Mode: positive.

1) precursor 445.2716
- +++ (above 30% of base peak): 98.985 [H4O4P+] / 155.011 [C3H8O5P+] / 183.041 [C5H12O5P+]
- + (below 10%): 105.069 / 116.993 / 123.117 [C9H15+] / 156.015
Result: Ion formula probably C23H42O6P+. This ion alone may not settle the call. RT = 7.3 min

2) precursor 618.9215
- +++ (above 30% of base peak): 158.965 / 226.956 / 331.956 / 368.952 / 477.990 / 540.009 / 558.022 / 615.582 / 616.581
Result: Reads as inorganic or metal-containing ion. A better scan would help confirm this. RT = 12.6 min

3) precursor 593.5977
- +++ (above 30% of base peak): 310.311 [C20H40NO+] / 311.316
- ++ (10-30%): 309.330 / 327.337 [C20H43N2O+]
- + (below 10%): 216.923 / 263.962 / 282.280 [C18H36NO+] / 328.336 / 368.952 / 593.599 [C38H77N2O2+ precursor]
Result: [M+H]+ of C38H76N2O2; a weak lead is CCCCCCCCCCCCCCCCCC(=O)NCCNC(=O)CCCCCCCCCCCCCCCCC or something close to it. A better scan would help confirm this. RT = 11.8 min.
Possible structures for C38H76N2O2 [M+H]+ (probability): CCCCCCCCCCCCCCCCCC(=O)NCCNC(=O)CCCCCCCCCCCCCCCCC (70%) | other (30%)

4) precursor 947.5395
- +++ (above 30% of base peak): 485.264
- ++ (10-30%): 148.997 [C2H7NaO4P+] / 337.274 [C21H37O3+] / 486.267
- + (below 10%): 167.007 / 338.277 / 359.257 / 487.270
Result: Ion formula probably C46H86NaO14P2+. RT = 7.4 min

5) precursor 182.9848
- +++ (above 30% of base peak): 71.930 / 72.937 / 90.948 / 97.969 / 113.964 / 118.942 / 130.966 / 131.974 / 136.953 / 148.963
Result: Reads as inorganic or metal-containing ion. RT = 13.3 min

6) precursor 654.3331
- +++ (above 30% of base peak): 525.179 [C25H35O8P2+] / 581.242 [C29H43O8P2+] / 582.247 / 637.306 [C33H51O8P2+] / 638.311 [C33H52O8P2+•]
- ++ (10-30%): 337.024 / 393.085 [C15H23O8P2+] / 526.194 / 583.253
- + (below 10%): 639.312
Result: Ion formula probably C33H54NO8P2+. The call may need more than this one scan. RT = 8.7 min.
Possible structures for C33H50O8P2 [M+NH4]+ (probability): CC(C)(C)c1ccc(OP2(=O)OCC3(CO2)COP(=O)(Oc2ccc(C(C)(C)C)cc2C(C)(C)C)OC3)c(C(C)(C)C)c1 (30%) | other (70%)

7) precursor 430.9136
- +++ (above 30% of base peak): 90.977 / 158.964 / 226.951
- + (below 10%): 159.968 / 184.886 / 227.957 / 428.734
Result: Reads as salt cluster ion (C6H6O12Na7+). RT = 13.2 min

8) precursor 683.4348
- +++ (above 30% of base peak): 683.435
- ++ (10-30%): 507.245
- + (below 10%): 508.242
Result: Ion formula probably C35H64NaO11+. This ion alone may not settle the call. RT = 7.5 min

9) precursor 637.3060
- +++ (above 30% of base peak): 393.087 [C15H23O8P2+] / 525.178 [C25H35O8P2+] / 581.243 [C29H43O8P2+] / 582.246 / 637.306 [C33H51O8P2+ precursor]
- ++ (10-30%): 337.024 [C11H15O8P2+]
- + (below 10%): 147.117 [C11H15+] / 394.089 / 526.185 / 583.247
Result: Ion formula probably C33H51O8P2+. RT = 8.7 min.
Possible structures for C33H50O8P2 [M+H]+ (probability): CC(C)(C)c1ccc(OP2(=O)OCC3(CO2)COP(=O)(Oc2ccc(C(C)(C)C)cc2C(C)(C)C)OC3)c(C(C)(C)C)c1 (47%) | other (53%)

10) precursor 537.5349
- +++ (above 30% of base peak): 282.279 [C18H36NO+]
- ++ (10-30%): 281.294 [C18H37N2+] / 283.283 / 299.306 [C18H39N2O+]
- + (below 10%): 216.920 / 254.247 / 284.286 / 300.312 / 310.313 / 537.537 [C34H69N2O2+ precursor]
Result: [M+H]+ of C34H68N2O2; a weak lead is N-[2-(hexadecanoylamino)ethyl]hexadecanamide, CCCCCCCCCCCCCCCC(=O)NCCNC(=O)CCCCCCCCCCCCCCC or something close to it. Class: Fatty Acyls. RT = 11.9 min.
Possible structures for C34H68N2O2 [M+H]+ (probability): N-[2-(hexadecanoylamino)ethyl]hexadecanamide, CCCCCCCCCCCCCCCC(=O)NCCNC(=O)CCCCCCCCCCCCCCC (68%) | other (32%)

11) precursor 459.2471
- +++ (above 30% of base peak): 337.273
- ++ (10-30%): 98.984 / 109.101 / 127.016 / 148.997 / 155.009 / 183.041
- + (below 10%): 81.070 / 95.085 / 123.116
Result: Ion formula probably C21H41NaO7P+. A better scan would help confirm this. RT = 7.5 min

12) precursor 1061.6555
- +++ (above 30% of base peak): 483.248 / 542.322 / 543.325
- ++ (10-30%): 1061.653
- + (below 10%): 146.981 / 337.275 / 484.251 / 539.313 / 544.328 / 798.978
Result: Ion formula probably C52H100N2NaO14P2+. Much of the strong signal is not assigned to this ion. RT = 6.7 min

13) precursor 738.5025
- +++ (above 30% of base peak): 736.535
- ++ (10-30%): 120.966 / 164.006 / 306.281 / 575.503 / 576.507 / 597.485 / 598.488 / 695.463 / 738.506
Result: Ion formula probably C41H73NO8P+. A better scan would help confirm this. RT = 9.9 min

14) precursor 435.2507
- +++ (above 30% of base peak): 337.274 [C21H37O3+]
- ++ (10-30%): 95.086 [C7H11+] / 98.983 [H4O4P+] / 263.236 [C18H31O+] / 338.275
- + (below 10%): 109.101 [C8H13+] / 123.115 / 155.011 [C3H8O5P+] / 173.020 [C3H10O6P+] / 245.226 [C18H29+]
Result: Tentatively the lipid LPA 18:2 (C21H39O7P, [M+H]+). RT = 7.0 min

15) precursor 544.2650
- +++ (above 30% of base peak): 120.967 / 207.998 [C3H8NNaO6P+] / 337.275 [C21H37O3+]
- ++ (10-30%): 338.277 / 457.233 / 544.266 [C24H44NNaO9P+ precursor]
- + (below 10%): 195.002 [C3H9NaO6P+] / 209.005 / 263.239 / 473.194
Result: Probably LPS 18:2, C24H44NO9P, as [M+Na]+. RT = 6.5 min

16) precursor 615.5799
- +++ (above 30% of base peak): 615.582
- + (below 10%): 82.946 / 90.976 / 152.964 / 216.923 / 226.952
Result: Reads as inorganic or metal-containing ion. RT = 11.9 min

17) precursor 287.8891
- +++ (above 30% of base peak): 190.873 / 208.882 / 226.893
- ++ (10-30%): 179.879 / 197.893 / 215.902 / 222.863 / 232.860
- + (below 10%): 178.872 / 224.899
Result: Reads as inorganic or metal-containing ion. RT = 13.3 min

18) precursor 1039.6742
- +++ (above 30% of base peak): 184.073 [C5H15NO4P+] / 520.340
- ++ (10-30%): 521.343 / 1039.671 [C52H101N2O14P2+ precursor]
- + (below 10%): 185.076 / 502.327 / 522.347 / 534.354
Result: Ion formula probably C52H101N2O14P2+. RT = 6.7 min

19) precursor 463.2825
- +++ (above 30% of base peak): 337.274 [C21H37O3+]
- ++ (10-30%): 98.984 [H4O4P+] / 127.015 [C2H8O4P+] / 338.277
- + (below 10%): 81.070 [C6H9+] / 95.086 [C7H11+] / 109.101 [C8H13+] / 155.011 / 183.041 [C5H12O5P+] / 201.052 [C5H14O6P+]
Result: [M+H]+ of C23H43O7P; a weak lead is CCCCCC=CCC=CCCCCCCCC(=O)OCC(O)COP(=O)(O)OCC or something close to it. RT = 7.4 min.
Possible structures for C23H43O7P [M+H]+ (probability): CCCCCC=CCC=CCCCCCCCC(=O)OCC(O)COP(=O)(O)OCC (41%) | CCCCCC=CCC=CCCCCCCCC(=O)OC(CO)COP(=O)(O)OCC (in silico) (5%) | other (54%)

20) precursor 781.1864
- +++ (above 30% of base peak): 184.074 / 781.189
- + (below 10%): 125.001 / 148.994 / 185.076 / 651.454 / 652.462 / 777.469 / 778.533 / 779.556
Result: Reads as siloxane background ion. A better scan would help confirm this. RT = 10.5 min

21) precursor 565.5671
- +++ (above 30% of base peak): 282.279 [C18H36NO+] / 310.310 [C20H40NO+]
- ++ (10-30%): 281.294 [C18H37N2+] / 283.282 / 299.304 / 309.326 [C20H41N2+] / 311.316 / 327.336 [C20H43N2O+] / 565.566 [C36H73N2O2+ precursor]
- + (below 10%): 90.976
Result: [M+H]+ of C36H72N2O2; a weak lead is N-[2-(hexadecanoylamino)ethyl]octadecanamide, CCCCCCCCCCCCCCCCCC(=O)NCCNC(=O)CCCCCCCCCCCCCCC or something close to it. RT = 13.1 min.
Possible structures for C36H72N2O2 [M+H]+ (probability): N-[2-(hexadecanoylamino)ethyl]octadecanamide, CCCCCCCCCCCCCCCCCC(=O)NCCNC(=O)CCCCCCCCCCCCCCC (55%) | other (45%)

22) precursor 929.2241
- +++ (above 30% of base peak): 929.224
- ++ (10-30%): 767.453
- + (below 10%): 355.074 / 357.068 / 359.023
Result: Reads as siloxane background ion. A better scan would help confirm this. RT = 11.4 min

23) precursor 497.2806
- +++ (above 30% of base peak): 497.281 [C28H43NaO4P+ precursor]
- ++ (10-30%): 441.218 [C24H35NaO4P+] / 442.221
Result: Ion C28H43NaO4P+, likely [M+Na]+ of C28H43O4P; structure open. This ion alone may not settle the call. RT = 8.2 min

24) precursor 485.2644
- +++ (above 30% of base peak): 148.997 [C2H7NaO4P+] / 337.274 [C21H37O3+] / 485.264 [C23H43NaO7P+ precursor]
- ++ (10-30%): 338.278
- + (below 10%): 95.085 [C7H11+] / 109.102 / 167.007 [C2H9NaO5P+] / 223.034 [C5H13NaO6P+] / 359.255 [C21H36NaO3+] / 377.267
Result: [M+Na]+ of C23H43O7P; a weak lead is CCCCCC=CCC=CCCCCCCCC(=O)OCC(O)COP(=O)(O)OCC or something close to it. RT = 7.4 min.
Possible structures for C23H43O7P [M+Na]+ (probability): CCCCCC=CCC=CCCCCCCCC(=O)OCC(O)COP(=O)(O)OCC (35%) | CCCCCC=CCC=CCCCCCCCC(=O)OCC(O)COP(=O)(OC)OC (in silico) (7%) | other (58%)

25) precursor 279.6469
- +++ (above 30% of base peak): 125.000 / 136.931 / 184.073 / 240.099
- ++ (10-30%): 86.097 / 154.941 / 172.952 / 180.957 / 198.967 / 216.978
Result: Reads as inorganic or metal-containing ion. A better scan would help confirm this. RT = 6.7 min

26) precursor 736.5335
- +++ (above 30% of base peak): 736.532 [C40H75NNaO9+ precursor]
- ++ (10-30%): 164.008 [C6H5NaO4+•] / 575.505 [C37H67O4+] / 695.459
- + (below 10%): 120.964 / 306.279 [C20H36NO+] / 337.274 [C21H37O3+] / 576.509 / 597.487 / 598.488
Result: Ion formula probably C40H75NNaO9+. A better scan would help confirm this. RT = 9.9 min

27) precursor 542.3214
- +++ (above 30% of base peak): 146.981 [C2H5NaO4P+] / 337.274 [C21H37O3+] / 483.248 [C23H41NaO7P+] / 542.321
- ++ (10-30%): 338.278 / 484.253
- + (below 10%): 86.097 [C5H12N+] / 164.991 / 240.100 / 359.256 [C21H36NaO3+]
Result: Ion C26H50NNaO7P+, likely [M+Na]+ of C26H50NO7P; structure open. Class: Glycerophospholipids. RT = 6.7 min

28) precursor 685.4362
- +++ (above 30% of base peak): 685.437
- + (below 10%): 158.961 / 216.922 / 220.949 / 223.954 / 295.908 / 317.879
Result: Ion formula probably C42H63NaO4P+. This ion alone may not settle the call. RT = 11.8 min

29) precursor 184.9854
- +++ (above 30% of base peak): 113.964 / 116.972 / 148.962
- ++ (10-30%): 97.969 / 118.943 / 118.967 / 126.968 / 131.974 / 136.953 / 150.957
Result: Reads as inorganic or metal-containing ion. RT = 13.3 min

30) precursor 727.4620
- +++ (above 30% of base peak): 727.460 [C37H68NaO12+ precursor]
- + (below 10%): 133.086 [C6H13O3+] / 641.352 [C31H54NaO12+]
Result: Ion C37H68NaO12+, likely [M+Na]+ of C37H68O12; structure open. This ion alone may not settle the call. RT = 7.6 min

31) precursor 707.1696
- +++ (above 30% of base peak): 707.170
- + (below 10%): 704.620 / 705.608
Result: Reads as siloxane background ion. A better scan would help confirm this. RT = 10.0 min

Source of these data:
Source given for the study: food metagenome
Acquired on: maXis
Study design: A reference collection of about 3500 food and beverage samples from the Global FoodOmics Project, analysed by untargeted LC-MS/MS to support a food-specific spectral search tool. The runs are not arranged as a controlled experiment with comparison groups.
Material: food and beverage
Extract: ethanol
Method: C18 RP-UHPLC, Bruker maXis Impact Q-TOF, positive mode LC-MS/MS
Title: Global Foodomics dataset 3500
Repository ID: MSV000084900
